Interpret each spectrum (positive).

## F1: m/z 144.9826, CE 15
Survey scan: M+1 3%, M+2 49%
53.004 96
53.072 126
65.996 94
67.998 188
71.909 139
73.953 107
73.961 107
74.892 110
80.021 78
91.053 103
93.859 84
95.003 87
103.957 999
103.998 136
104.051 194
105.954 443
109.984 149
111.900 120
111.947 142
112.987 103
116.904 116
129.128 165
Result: No formula scored well. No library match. Retention 12.8 min.

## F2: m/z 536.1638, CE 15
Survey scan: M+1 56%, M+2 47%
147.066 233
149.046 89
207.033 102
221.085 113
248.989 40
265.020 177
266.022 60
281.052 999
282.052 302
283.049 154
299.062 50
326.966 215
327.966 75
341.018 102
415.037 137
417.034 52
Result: Likely siloxane background ion. Retention 12.7 min.

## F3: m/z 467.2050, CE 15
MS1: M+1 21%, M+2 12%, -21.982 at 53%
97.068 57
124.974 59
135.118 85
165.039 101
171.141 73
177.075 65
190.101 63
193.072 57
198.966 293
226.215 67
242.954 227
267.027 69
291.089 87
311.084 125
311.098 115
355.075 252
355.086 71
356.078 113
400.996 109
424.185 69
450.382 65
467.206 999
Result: No formula scored well. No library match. Retention 12.7 min.

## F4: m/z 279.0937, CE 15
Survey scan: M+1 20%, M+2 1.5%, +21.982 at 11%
95.120 53
128.067 51
129.068 67
134.098 207
147.096 43
162.103 43
170.098 45
171.036 110
172.865 53
173.053 76
183.028 60
193.828 49
196.114 58
201.047 999 C12H10OP+ loss of C6H6
202.051 183
205.135 81
219.104 46
237.128 52
253.094 53
277.060 64
279.093 726 precursor
Result: Tentatively Triphenylphosphine oxide, O=P(c1ccccc1)(c1ccccc1)c1ccccc1 (C18H15OP, [M+H]+). Class: Benzene and substituted derivatives. Retention 13.2 min.
Candidates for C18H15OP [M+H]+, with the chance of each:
- Triphenylphosphine oxide, O=P(c1ccccc1)(c1ccccc1)c1ccccc1 0.61
- something else 0.39

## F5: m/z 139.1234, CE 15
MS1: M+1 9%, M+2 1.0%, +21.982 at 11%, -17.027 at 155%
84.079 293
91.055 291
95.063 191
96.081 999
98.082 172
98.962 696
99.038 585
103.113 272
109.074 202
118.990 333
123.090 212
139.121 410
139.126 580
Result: Ion formula probably C8H15N2+. This ion alone may not settle the call. Some main peaks are unassigned, so the spectrum may be mixed. Retention 13.2 min.

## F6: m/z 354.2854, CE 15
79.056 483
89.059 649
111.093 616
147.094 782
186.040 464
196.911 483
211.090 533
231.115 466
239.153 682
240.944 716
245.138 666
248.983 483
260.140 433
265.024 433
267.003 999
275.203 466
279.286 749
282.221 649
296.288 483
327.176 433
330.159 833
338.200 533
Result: No formula scored well. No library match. The spectrum may be mixed. Retention 13.1 min.

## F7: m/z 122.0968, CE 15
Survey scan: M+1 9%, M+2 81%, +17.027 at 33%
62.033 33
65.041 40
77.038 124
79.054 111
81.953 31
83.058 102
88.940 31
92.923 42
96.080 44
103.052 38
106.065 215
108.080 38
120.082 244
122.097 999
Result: Likely formula C8H11N ([M+H]+, ion C8H12N+). Retention 13.3 min.

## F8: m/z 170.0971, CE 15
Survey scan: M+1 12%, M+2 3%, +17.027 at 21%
72.044 197
92.049 184 C6H6N+ loss of C6H6
93.058 336 C6H7N+•
95.964 95
98.123 152
114.091 114
123.089 121
128.063 476 C10H8+•
130.065 527 C9H8N+ loss of C3H4
131.084 140
132.071 228
133.066 171
141.071 184 C11H9+ loss of CH3N
151.067 126
152.064 298
154.048 95
158.097 140
170.097 999 precursor
Result: Ion formula C12H12N+; adduct and structure open. A better scan would help confirm this. Retention 12.9 min.

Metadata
MS platform: Waters SYNAPT G2-S
